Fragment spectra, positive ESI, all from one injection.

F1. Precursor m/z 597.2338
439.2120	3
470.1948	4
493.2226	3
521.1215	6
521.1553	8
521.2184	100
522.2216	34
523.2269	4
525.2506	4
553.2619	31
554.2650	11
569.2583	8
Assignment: C33H33N4O7+; most likely C33H32N4O7 as [M+H]+. No structure assigned. This scan alone may not settle the call. Confidence 0.75. Observed at 20.8 min.
Peak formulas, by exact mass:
  470.1948 C29H28NO5+
  521.2184 C31H29N4O4+ (loss of C2H4O3)

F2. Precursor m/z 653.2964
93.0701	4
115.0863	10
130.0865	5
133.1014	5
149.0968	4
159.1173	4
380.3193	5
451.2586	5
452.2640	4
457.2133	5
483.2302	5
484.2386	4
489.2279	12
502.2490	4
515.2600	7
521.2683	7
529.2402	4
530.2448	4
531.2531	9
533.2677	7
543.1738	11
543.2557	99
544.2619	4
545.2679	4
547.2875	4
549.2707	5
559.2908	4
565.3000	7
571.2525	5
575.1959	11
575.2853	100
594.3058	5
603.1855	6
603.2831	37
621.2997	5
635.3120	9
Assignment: Fragments with one fitting formula: 133.1014 C10H13+, 115.0863 C5H11N2O+. No formula scored well. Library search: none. Observed at 21.1 min.

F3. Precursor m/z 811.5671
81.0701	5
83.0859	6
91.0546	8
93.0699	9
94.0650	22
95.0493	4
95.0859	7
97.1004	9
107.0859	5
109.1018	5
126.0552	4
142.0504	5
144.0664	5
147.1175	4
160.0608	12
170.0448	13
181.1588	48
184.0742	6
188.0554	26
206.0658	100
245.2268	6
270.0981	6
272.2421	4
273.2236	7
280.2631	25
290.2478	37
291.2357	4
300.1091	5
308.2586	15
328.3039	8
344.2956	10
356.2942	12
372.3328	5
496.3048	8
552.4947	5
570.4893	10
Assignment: Fragments with one fitting formula: 170.0448 C7H8NO4+, 160.0608 C6H10NO4+, 95.0859 C7H11+, 94.0650 C6H8N+, 93.0699 C7H9+, 91.0546 C7H7+, 83.0859 C6H11+. No formula scored well. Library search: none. Observed at 21.0 min.

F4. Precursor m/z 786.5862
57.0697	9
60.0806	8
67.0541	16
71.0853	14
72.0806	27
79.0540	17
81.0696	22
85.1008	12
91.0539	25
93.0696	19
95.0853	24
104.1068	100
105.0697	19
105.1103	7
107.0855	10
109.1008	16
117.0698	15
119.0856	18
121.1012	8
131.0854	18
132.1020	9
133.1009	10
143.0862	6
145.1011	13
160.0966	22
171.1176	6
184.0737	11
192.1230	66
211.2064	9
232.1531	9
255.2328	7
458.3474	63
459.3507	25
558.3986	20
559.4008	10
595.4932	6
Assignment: Ion formula probably C47H80NO8+. Observed at 20.5 min.
Peak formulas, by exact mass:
  57.0697 C4H9+
  60.0806 C3H10N+
  67.0541 C5H7+
  71.0853 C5H11+
  72.0806 C4H10N+
  79.0540 C6H7+
  81.0696 C6H9+
  85.1008 C6H13+
  91.0539 C7H7+
  93.0696 C7H9+
  95.0853 C7H11+
  104.1068 C5H14NO+
  105.0697 C8H9+
  107.0855 C8H11+
  109.1008 C8H13+
  117.0698 C9H9+
  119.0856 C9H11+
  121.1012 C9H13+
  131.0854 C10H11+
  132.1020 C6H14NO2+
  133.1009 C10H13+
  143.0862 C11H11+
  145.1011 C11H13+
  160.0966 C7H14NO3+
  171.1176 C13H15+
  184.0737 C9H12O4+•
  192.1230 C8H18NO4+
  211.2064 C14H27O+
  232.1531 C11H22NO4+
  458.3474 C25H48NO6+
  558.3986 C30H56NO8+
  595.4932 C36H67O6+

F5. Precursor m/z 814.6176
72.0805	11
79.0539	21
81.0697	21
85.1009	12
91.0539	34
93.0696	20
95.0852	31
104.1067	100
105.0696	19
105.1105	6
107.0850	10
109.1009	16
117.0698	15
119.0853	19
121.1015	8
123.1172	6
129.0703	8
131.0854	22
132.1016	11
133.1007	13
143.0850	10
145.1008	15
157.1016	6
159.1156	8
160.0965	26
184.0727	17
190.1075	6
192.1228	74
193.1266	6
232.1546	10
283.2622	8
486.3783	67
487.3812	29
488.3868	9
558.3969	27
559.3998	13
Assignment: Fragments with one fitting formula: 160.0965 C7H14NO3+, 145.1008 C11H13+, 143.0850 C11H11+, 133.1007 C10H13+, 132.1016 C6H14NO2+, 131.0854 C10H11+, 129.0703 C10H9+, 123.1172 C9H15+, 121.1015 C9H13+, 119.0853 C9H11+, 117.0698 C9H9+, 109.1009 C8H13+, 107.0850 C8H11+, 105.0696 C8H9+, 104.1067 C5H14NO+, 95.0852 C7H11+, 93.0696 C7H9+, 91.0539 C7H7+, 85.1009 C6H13+, 81.0697 C6H9+, 79.0539 C6H7+, 72.0805 C4H10N+. No formula scored well. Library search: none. Observed at 21.0 min.

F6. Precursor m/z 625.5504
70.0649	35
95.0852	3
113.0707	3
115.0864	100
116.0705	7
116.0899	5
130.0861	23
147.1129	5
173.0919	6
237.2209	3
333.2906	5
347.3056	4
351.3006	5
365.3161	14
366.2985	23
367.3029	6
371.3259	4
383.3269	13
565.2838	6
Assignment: C37H73N2O5+; most likely C37H72N2O5 as [M+H]+. No structure assigned. Confidence 0.96. Observed at 20.6 min.
Ranked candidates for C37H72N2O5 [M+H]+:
  Ornithine-containing lipid, CC(C)CCCCCCCCCCCC(=O)OC(CCCCCCCCCCCC(C)C)CC(=O)NC(CCCN)C(=O)O 0.14
  CCCCCCCCCCCCCCCC(=O)OC(CCCCCCCC)CCCCCCC(=O)NC(CCCN)C(=O)O 0.04
  not listed 0.82
Peak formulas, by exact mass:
  70.0649 C4H8N+
  115.0864 C5H11N2O+
  116.0705 C5H10NO2+
  130.0861 C6H12NO2+
  147.1129 C6H15N2O2+
  173.0919 C7H13N2O3+
  333.2906 C21H37N2O+
  351.3006 C21H39N2O2+
  365.3161 C22H41N2O2+
  383.3269 C22H43N2O3+

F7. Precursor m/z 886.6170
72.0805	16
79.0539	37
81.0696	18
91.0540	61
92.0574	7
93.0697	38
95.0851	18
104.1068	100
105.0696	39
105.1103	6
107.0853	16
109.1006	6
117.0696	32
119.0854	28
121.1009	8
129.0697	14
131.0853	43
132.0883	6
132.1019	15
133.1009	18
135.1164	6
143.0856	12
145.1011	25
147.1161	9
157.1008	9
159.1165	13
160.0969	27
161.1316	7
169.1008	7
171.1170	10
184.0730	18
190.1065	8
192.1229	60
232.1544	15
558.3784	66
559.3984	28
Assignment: Ion formula probably C55H84NO8+. Observed at 20.5 min.
Peak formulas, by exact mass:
  72.0805 C4H10N+
  79.0539 C6H7+
  81.0696 C6H9+
  91.0540 C7H7+
  93.0697 C7H9+
  95.0851 C7H11+
  104.1068 C5H14NO+
  105.0696 C8H9+
  107.0853 C8H11+
  109.1006 C8H13+
  117.0696 C9H9+
  119.0854 C9H11+
  121.1009 C9H13+
  129.0697 C10H9+
  131.0853 C10H11+
  132.1019 C6H14NO2+
  133.1009 C10H13+
  135.1164 C10H15+
  143.0856 C11H11+
  145.1011 C11H13+
  147.1161 C11H15+
  157.1008 C12H13+
  159.1165 C12H15+
  160.0969 C7H14NO3+
  161.1316 C12H17+
  169.1008 C13H13+
  171.1170 C13H15+
  184.0730 C9H12O4+•
  190.1065 C8H16NO4+
  192.1229 C8H18NO4+
  232.1544 C11H22NO4+
  558.3784 C33H52NO6+
  559.3984 C34H55O6+

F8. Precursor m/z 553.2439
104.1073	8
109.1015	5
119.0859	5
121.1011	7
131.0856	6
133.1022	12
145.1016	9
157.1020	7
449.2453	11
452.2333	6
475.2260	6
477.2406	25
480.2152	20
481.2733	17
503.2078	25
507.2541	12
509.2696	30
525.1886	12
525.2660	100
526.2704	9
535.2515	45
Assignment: Ion formula probably C32H33N4O5+. This scan alone may not settle the call. Observed at 20.9 min.

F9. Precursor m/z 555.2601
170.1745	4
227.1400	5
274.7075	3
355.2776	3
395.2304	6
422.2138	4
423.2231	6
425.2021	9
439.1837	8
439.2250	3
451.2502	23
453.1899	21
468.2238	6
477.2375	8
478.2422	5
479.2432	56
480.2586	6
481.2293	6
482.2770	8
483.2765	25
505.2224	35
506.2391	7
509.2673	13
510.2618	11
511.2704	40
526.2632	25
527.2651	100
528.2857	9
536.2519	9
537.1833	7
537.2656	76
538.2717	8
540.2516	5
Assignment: Neutral losses: CO to 527.2651, CO2 to 511.2704. No formula scored well. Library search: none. Observed at 20.9 min.

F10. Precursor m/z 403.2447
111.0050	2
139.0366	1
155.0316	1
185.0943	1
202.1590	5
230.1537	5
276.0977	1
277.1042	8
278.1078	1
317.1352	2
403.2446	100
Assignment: Ion formula probably C22H36NaO5+. This scan alone may not settle the call. Confidence 0.69. Observed at 20.5 min.
Peak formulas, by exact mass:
  111.0050 C3H4NaO3+
  139.0366 C5H8NaO3+
  155.0316 C5H8NaO4+
  185.0943 C11H14NaO+
  277.1042 C13H18NaO5+
  317.1352 C16H22NaO5+ (loss of C6H14)
  403.2446 precursor

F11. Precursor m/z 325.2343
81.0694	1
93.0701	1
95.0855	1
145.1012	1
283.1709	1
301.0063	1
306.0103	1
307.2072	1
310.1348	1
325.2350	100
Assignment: Ion formula probably C17H34NaO4+. This scan alone may not settle the call. Observed at 20.4 min.

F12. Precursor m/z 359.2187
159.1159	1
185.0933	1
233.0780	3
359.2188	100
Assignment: C20H32NaO4+; most likely C20H32O4 as [M+Na]+. No structure assigned. Confidence 0.71. Observed at 20.5 min.
Peak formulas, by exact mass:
  159.1159 C12H15+
  185.0933 C11H14NaO+
  233.0780 C11H14NaO4+
  359.2188 precursor

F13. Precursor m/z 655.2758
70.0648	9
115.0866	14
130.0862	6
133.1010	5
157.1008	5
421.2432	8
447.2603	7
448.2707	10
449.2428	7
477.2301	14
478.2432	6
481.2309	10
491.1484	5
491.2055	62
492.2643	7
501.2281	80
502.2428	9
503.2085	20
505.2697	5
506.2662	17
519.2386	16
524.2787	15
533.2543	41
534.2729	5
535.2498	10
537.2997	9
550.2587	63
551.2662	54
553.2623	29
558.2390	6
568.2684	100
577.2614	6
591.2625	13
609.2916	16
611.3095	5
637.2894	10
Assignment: Ion formula probably C36H39N4O8+. Confidence 0.86. Observed at 20.9 min.
Peak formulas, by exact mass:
  70.0648 C4H8N+
  115.0866 C5H11N2O+
  130.0862 C6H12NO2+
  133.1010 C10H13+
  157.1008 C12H13+
  449.2428 C27H33N2O4+
  477.2301 C32H31NO3+•
  491.1484 C31H23O6+
  491.2055 C29H31O7+
  492.2643 C32H34N3O2+
  524.2787 C34H38NO4+
  534.2729 C34H36N3O3+
  550.2587 C35H36NO5+
  558.2390 C35H32N3O4+ (loss of CH7NO4)
  568.2684 C35H38NO6+ (loss of CHN3O2)

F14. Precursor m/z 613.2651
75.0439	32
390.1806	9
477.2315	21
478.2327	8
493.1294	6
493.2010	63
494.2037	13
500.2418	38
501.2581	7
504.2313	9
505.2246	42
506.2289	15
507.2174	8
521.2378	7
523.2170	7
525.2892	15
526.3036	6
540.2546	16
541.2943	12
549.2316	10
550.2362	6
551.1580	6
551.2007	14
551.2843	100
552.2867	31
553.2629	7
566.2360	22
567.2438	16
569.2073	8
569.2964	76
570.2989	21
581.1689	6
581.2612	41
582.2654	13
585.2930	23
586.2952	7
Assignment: Ion formula probably C34H37N4O7+. This scan alone may not settle the call. Observed at 21.0 min.

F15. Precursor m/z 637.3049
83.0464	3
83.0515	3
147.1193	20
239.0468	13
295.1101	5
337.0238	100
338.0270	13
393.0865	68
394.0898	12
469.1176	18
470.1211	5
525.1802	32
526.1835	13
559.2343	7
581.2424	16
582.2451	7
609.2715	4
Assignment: C33H51O8P2+; most likely C33H50O8P2 as [M+H]+. No structure assigned. Confidence 0.79. Observed at 20.9 min.
Ranked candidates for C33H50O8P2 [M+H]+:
  CC(C)(C)c1ccc(OP2(=O)OCC3(CO2)COP(=O)(Oc2ccc(C(C)(C)C)cc2C(C)(C)C)OC3)c(C(C)(C)C)c1 0.48
  not listed 0.52
Peak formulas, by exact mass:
  239.0468 C11H12O4P+
  337.0238 C11H15O8P2+
  393.0865 C15H23O8P2+
  469.1176 C21H27O8P2+
  525.1802 C25H35O8P2+
  581.2424 C29H43O8P2+ (loss of C4H8)

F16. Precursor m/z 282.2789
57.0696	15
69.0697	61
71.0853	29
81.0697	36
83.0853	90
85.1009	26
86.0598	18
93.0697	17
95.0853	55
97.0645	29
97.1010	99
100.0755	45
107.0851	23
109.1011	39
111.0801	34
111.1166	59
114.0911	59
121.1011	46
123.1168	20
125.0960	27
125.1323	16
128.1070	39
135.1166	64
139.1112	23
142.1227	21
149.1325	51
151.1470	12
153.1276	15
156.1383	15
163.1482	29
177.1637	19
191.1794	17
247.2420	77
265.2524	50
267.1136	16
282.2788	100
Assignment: A weak lead: FA 18:1 amide, C18H35NO, [M+H]+. Confidence 0.52. Observed at 20.7 min.
Peak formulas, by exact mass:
  57.0696 C4H9+
  69.0697 C5H9+
  71.0853 C5H11+
  81.0697 C6H9+
  83.0853 C6H11+
  85.1009 C6H13+
  86.0598 C4H8NO+
  93.0697 C7H9+
  95.0853 C7H11+
  97.0645 C6H9O+
  97.1010 C7H13+
  100.0755 C5H10NO+
  107.0851 C8H11+
  109.1011 C8H13+
  111.0801 C7H11O+
  111.1166 C8H15+
  114.0911 C6H12NO+
  121.1011 C9H13+
  123.1168 C9H15+
  125.0960 C8H13O+
  125.1323 C9H17+
  128.1070 C7H14NO+
  135.1166 C10H15+
  139.1112 C9H15O+
  142.1227 C8H16NO+
  149.1325 C11H17+
  151.1470 C11H19+
  153.1276 C10H17O+
  156.1383 C9H18NO+
  247.2420 C18H31+ (loss of H2O + NH3)
  265.2524 C18H33O+ (loss of NH3)
  282.2788 precursor

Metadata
Source given for the study: environmental samples
Instrument: Q Exactive
Preparation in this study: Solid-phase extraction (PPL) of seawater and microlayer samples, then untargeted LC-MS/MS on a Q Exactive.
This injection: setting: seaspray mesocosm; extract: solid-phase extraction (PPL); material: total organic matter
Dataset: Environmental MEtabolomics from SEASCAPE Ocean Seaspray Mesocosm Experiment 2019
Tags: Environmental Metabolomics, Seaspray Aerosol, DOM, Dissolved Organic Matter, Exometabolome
